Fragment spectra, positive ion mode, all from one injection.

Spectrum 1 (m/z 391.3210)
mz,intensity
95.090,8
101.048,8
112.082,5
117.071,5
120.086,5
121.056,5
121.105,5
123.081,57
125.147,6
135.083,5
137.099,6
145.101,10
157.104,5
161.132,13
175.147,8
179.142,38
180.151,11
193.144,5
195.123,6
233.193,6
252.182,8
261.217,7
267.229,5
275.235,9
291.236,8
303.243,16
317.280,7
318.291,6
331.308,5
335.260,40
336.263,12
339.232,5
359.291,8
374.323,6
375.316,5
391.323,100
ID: Ion formula probably C25H43O3+. Elutes at 482 s.
Peak assignments: 391.323 precursor; 335.260 C21H35O3+ (C4H8 lost); 179.142 C12H19O+; 175.147 C13H19+; 161.132 C12H17+; 145.101 C11H13+; 123.081 C8H11O+; 117.071 C9H9+
Structure candidates for C25H42O3 [M+H]+, most likely first: CCCCCCCCCCCCCCCc1cc(O)c(CC=C(C)C)c(=O)o1 (20%); none of these (80%)

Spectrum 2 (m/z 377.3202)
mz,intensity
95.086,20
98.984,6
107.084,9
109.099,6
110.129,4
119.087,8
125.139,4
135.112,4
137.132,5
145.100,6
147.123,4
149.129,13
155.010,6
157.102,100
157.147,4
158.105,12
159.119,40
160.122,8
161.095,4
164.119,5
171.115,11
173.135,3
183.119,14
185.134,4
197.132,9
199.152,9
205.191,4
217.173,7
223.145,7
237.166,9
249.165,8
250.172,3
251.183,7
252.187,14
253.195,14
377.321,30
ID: The ion is C28H41+. A better scan would help confirm this. Elutes at 485 s.
Peak assignments: 377.321 precursor; 253.195 C19H25+; 249.165 C19H21+; 197.132 C15H17+; 157.102 C12H13+; 145.100 C11H13+; 137.132 C10H17+; 107.084 C8H11+; 95.086 C7H11+

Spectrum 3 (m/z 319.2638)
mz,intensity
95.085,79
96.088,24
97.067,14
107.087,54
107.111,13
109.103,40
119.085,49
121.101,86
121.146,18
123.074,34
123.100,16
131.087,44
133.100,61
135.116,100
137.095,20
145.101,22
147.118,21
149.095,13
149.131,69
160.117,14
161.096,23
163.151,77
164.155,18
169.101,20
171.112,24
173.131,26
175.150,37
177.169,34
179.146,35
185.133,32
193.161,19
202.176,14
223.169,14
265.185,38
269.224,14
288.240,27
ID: The ion is C21H35O2+. Elutes at 487 s.

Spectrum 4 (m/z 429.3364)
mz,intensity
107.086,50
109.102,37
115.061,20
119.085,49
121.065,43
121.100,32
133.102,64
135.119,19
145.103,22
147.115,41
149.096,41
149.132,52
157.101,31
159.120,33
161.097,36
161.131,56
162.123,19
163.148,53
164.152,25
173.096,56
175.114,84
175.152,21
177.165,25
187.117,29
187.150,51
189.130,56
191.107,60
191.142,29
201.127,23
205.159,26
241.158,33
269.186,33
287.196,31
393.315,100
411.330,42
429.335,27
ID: C28H45O3+; most likely C28H44O3 as [M+H]+. No structure assigned. Elutes at 489 s.
Peak assignments: 429.335 precursor; 411.330 C28H43O2+ (H2O lost); 393.315 C28H41O+ (2 H2O lost); 241.158 C17H21O+; 205.159 C14H21O+; 201.127 C14H17O+; 191.142 C13H19O+; 191.107 C12H15O2+; 187.150 C14H19+; 177.165 C13H21+; 173.096 C12H13O+; 163.148 C12H19+; 161.131 C12H17+; 161.097 C11H13O+; 157.101 C12H13+; 149.132 C11H17+; 149.096 C10H13O+; 133.102 C10H13+; 121.065 C8H9O+; 119.085 C9H11+; 109.102 C8H13+; 107.086 C8H11+
Structure candidates for C28H44O3 [M+H]+, most likely first: Ergosterol peroxide, CC(C)C(C)C=CC(C)C1CCC2C1(C)CCC1C23C=CC2(CC(O)CCC12C)OO3 (43%); C=C(CCC(C)C1CCC2C3C(=O)C=C4CC(O)CCC4(C)C3CCC12C)C(C)(C)O (11%); none of these (46%)

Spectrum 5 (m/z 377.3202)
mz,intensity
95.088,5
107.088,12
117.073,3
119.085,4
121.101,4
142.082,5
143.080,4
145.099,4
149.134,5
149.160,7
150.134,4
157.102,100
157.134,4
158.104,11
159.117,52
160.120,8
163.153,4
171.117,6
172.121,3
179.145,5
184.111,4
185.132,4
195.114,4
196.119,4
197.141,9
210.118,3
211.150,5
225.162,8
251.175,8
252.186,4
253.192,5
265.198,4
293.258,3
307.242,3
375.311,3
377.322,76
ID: The ion is C28H41+. A better scan would help confirm this. Elutes at 489 s.
Peak assignments: 377.322 precursor; 225.162 C17H21+; 211.150 C16H19+; 185.132 C14H17+; 171.117 C13H15+; 159.117 C12H15+; 157.102 C12H13+; 121.101 C9H13+; 119.085 C9H11+

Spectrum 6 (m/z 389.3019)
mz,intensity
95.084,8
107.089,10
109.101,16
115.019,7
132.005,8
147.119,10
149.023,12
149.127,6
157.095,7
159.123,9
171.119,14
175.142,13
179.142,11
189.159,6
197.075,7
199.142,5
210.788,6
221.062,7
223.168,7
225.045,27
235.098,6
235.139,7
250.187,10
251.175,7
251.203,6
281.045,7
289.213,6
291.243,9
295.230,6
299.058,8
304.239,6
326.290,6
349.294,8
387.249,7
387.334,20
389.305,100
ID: By mass alone: 159.123 C6H15N4O+, 149.127 C6H17N2O2+, 109.101 C8H13+. No formula scored well. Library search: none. Elutes at 498 s.

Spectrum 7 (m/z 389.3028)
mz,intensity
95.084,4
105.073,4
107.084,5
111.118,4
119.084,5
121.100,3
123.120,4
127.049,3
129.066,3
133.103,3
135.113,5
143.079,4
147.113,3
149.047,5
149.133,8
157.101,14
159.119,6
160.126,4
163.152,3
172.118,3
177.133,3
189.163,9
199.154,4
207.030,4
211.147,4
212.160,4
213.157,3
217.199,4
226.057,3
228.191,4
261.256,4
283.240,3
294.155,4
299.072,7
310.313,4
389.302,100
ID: By mass alone: 149.133 C11H17+, 111.118 C8H15+. No formula scored well. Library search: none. Elutes at 499 s.

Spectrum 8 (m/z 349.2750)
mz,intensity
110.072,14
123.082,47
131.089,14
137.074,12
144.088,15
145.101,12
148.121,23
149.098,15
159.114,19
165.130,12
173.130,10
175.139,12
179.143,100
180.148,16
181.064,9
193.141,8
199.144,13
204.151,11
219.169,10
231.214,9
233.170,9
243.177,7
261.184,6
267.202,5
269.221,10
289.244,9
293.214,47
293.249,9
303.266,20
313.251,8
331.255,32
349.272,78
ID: The ion is C22H37O3+. A better scan would help confirm this. Elutes at 505 s.
Peak assignments: 349.272 precursor; 313.251 C22H33O+ (2 H2O lost); 303.266 C21H35O+ (CH2O2 lost); 293.249 C19H33O2+ (C3H4O lost); 293.214 C18H29O3+ (C4H8 lost); 261.184 C17H25O2+ (C5H12O lost); 179.143 C12H19O+; 149.098 C10H13O+; 145.101 C11H13+
Structure candidates for C22H36O3 [M+H]+, most likely first: 12,15-Epoxy-13,14-dimethyleicosa-10,12,14-trienoic acid, CCCCCc1oc(C=CCCCCCCCCC(=O)O)c(C)c1C (7%); none of these (93%)

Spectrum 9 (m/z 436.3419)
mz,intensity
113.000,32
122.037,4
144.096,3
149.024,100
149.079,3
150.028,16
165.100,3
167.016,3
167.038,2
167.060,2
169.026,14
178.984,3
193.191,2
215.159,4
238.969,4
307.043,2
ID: Ion formula probably C26H46NO4+. Likely class: Benzene and substituted derivatives. Elutes at 507 s.
Peak assignments: 149.024 C8H5O3+
Structure candidates for C26H42O4 [M+NH4]+, most likely first: Dinonyl phthalate, CCCCCCCCCOC(=O)c1ccccc1C(=O)OCCCCCCCCC (12%); Octyl decyl phthalate, CCCCCCCCCCOC(=O)c1ccccc1C(=O)OCCCCCCCC (4%); none of these (84%)

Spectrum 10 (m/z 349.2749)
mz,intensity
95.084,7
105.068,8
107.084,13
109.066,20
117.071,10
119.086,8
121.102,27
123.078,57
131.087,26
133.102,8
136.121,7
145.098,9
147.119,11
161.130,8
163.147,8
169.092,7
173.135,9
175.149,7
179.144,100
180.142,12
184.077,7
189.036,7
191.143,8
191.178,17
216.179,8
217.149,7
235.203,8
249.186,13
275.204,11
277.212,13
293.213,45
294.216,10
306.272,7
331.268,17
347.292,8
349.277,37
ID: Ion formula probably C22H37O3+. Elutes at 514 s.
Peak assignments: 349.277 precursor; 293.213 C18H29O3+ (C4H8 lost); 249.186 C16H25O2+; 191.178 C14H23+; 191.143 C13H19O+; 179.144 C12H19O+; 175.149 C13H19+; 133.102 C10H13+; 131.087 C10H11+; 121.102 C9H13+; 119.086 C9H11+; 117.071 C9H9+; 109.066 C7H9O+; 107.084 C8H11+
Structure candidates for C22H36O3 [M+H]+, most likely first: COCC1CC2(C)C(CCC3C2CCC2(C)C3CCC2(C)O)CC1=O (8%); C=C(C)CC=CC1OC(C)(CC(=C)C(C)CC=CC(O)CO)CC1C (in silico) (3%); none of these (89%)

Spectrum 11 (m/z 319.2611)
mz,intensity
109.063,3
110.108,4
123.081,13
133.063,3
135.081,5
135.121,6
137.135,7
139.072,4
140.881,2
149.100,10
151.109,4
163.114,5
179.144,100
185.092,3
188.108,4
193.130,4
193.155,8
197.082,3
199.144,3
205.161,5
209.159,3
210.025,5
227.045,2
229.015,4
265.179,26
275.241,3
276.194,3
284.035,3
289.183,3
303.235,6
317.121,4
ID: Tentatively the lipid FA 18:1 methyl ester (C19H36O2, [M+Na]+). This ion alone may not settle the call. Elutes at 519 s.
Peak assignments: 193.155 C11H22NaO+; 179.144 C12H19O+; 151.109 C8H16NaO+; 123.081 C8H11O+

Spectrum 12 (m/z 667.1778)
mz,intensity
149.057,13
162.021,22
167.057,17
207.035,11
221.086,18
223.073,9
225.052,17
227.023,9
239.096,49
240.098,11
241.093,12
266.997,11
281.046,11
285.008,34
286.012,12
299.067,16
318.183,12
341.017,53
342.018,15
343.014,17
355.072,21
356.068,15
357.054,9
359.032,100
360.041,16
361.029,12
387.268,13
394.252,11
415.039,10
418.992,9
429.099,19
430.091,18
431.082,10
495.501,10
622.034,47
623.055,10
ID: Reads as siloxane background ion. A better scan would help confirm this. Elutes at 521 s.

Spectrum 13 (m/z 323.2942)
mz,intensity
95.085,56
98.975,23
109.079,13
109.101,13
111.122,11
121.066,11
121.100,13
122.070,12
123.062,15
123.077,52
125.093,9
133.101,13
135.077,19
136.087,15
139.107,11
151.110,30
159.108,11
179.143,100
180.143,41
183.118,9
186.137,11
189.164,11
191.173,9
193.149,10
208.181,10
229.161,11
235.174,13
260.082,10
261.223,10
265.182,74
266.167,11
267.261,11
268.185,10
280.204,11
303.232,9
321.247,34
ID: Ion formula probably C21H39O2+. Some main peaks are unassigned, so the spectrum may be mixed. Elutes at 524 s.

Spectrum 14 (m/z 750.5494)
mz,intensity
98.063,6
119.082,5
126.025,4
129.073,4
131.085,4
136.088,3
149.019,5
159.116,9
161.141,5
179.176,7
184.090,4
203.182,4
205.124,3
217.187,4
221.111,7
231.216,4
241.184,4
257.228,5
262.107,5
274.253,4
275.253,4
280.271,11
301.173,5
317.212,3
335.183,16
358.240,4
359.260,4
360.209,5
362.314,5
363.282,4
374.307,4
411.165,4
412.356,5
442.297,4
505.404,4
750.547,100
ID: Likely the lipid HexCer 35:2;O3 (C41H77NO9, [M+Na]+). This ion alone may not settle the call. Elutes at 529 s.
Peak assignments: 750.547 precursor; 374.307 C24H40NO2+; 359.260 C23H35O3+; 358.240 C22H32NO3+; 317.212 C20H29O3+; 257.228 C19H29+; 205.124 C13H17O2+; 131.085 C10H11+

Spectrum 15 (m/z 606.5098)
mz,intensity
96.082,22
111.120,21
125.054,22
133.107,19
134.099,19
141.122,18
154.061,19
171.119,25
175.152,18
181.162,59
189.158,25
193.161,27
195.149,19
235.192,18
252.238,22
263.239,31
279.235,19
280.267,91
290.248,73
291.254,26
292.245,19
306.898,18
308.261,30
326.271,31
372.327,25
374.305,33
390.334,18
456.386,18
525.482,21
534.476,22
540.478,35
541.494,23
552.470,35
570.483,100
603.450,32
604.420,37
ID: Ion formula probably C37H68NO5+. A better scan would help confirm this. Elutes at 531 s.

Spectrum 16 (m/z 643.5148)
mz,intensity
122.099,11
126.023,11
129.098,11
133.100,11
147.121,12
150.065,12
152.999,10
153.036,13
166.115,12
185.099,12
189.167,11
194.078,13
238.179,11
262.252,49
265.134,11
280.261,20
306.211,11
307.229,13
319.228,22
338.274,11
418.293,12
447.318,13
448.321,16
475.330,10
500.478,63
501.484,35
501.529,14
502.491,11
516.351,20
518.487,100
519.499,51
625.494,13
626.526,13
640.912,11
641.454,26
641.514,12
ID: Ion formula probably C36H72N2O5P+. A better scan would help confirm this. Elutes at 533 s.

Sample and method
Organism or sample type: Oculina patagonica
Instrument: maXis
Material: coral tissue
Setting: 28 °C
Treatment: coral with the two vibrios in separate membranes
Method: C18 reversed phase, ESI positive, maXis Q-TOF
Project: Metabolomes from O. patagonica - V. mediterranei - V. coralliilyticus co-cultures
Tags: Coral, vibrio, Coral bleaching
Repository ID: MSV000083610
